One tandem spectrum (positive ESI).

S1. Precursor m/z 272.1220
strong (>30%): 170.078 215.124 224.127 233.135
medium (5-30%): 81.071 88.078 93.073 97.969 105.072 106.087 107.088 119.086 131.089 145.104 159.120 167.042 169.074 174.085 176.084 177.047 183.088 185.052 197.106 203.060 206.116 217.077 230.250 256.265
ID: Low-mass fragments fit 107.088 C8H11+, 106.087 C4H12NO2+, 81.071 C6H9+. Elutes at 5.7 min.

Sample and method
Sample origin: Mus musculus
MS platform: maXis
Preparation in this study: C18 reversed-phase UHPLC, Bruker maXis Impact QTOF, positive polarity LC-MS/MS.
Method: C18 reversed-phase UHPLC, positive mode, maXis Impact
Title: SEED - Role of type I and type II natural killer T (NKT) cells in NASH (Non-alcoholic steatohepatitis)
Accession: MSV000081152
